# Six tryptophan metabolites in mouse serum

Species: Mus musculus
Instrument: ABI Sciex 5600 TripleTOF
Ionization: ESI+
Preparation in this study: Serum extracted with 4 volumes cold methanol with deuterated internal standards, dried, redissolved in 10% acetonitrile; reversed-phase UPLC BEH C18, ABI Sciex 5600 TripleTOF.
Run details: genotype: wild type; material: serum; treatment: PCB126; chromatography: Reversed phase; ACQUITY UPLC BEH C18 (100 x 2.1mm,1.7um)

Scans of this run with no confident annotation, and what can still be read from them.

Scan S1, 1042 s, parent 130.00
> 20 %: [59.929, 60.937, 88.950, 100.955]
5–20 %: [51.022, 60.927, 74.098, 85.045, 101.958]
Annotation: Reads as inorganic or metal-containing ion.

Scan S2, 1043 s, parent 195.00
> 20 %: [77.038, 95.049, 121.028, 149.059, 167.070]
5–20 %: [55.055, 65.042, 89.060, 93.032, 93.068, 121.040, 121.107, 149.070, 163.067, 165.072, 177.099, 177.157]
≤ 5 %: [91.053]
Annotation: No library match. No confident formula.

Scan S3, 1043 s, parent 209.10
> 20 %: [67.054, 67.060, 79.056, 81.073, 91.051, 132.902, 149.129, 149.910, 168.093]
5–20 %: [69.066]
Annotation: Reads as inorganic or metal-containing ion. A better scan would help confirm this.

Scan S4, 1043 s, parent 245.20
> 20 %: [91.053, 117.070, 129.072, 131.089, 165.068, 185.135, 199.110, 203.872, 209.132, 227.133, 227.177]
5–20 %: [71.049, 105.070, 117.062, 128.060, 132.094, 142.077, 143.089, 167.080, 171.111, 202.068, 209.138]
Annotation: Reads as inorganic or metal-containing ion. A better scan would help confirm this.

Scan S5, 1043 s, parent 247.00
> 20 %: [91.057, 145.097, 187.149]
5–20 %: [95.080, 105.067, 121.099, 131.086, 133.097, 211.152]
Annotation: Reads as inorganic or metal-containing ion. A better scan would help confirm this.

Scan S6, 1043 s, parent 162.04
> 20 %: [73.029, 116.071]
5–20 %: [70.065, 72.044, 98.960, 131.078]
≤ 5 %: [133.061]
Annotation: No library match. No confident formula.

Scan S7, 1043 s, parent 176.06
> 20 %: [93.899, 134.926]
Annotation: Reads as inorganic or metal-containing ion. A better scan would help confirm this.

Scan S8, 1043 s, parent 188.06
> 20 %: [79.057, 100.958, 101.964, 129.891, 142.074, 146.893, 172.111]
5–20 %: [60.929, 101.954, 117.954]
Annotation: Reads as inorganic or metal-containing ion. A better scan would help confirm this.

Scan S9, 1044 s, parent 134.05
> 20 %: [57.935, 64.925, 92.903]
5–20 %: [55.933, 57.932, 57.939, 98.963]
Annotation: Reads as inorganic or metal-containing ion.

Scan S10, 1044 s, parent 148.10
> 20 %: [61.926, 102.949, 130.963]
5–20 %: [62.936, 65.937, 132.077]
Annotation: Reads as inorganic or metal-containing ion.

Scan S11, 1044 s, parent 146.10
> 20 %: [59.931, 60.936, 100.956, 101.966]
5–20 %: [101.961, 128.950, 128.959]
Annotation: Reads as inorganic or metal-containing ion.

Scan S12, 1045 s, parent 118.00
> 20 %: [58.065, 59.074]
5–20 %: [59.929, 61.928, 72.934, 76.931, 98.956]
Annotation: Reads as inorganic or metal-containing ion. A better scan would help confirm this.

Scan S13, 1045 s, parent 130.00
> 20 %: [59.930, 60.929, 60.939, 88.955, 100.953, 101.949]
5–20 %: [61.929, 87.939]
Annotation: Reads as inorganic or metal-containing ion.

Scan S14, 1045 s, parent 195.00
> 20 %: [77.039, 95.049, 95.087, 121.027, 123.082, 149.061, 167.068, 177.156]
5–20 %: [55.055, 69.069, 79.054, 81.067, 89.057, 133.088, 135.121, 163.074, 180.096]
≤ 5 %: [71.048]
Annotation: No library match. No confident formula.

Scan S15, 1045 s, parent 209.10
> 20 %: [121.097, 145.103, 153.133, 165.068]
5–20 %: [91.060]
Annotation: Reads as inorganic or metal-containing ion. A better scan would help confirm this.

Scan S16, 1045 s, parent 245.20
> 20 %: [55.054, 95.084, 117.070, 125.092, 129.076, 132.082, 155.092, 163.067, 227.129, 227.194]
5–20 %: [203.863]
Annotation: Reads as inorganic or metal-containing ion. A better scan would help confirm this.

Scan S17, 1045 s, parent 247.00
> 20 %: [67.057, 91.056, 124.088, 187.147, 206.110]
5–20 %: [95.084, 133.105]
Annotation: Reads as inorganic or metal-containing ion. A better scan would help confirm this.

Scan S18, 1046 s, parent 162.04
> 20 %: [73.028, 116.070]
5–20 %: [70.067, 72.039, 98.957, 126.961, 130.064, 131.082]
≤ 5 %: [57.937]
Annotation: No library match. No confident formula.

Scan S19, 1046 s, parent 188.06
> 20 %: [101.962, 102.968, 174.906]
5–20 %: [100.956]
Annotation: Reads as inorganic or metal-containing ion. A better scan would help confirm this.

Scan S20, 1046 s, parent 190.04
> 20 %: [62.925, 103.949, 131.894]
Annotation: Reads as inorganic or metal-containing ion. A better scan would help confirm this.

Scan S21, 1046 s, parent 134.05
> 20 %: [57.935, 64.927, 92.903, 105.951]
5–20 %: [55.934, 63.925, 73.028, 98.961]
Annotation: Reads as inorganic or metal-containing ion.

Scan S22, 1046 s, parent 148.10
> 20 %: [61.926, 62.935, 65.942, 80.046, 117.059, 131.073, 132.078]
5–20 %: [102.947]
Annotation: Reads as inorganic or metal-containing ion. A better scan would help confirm this.
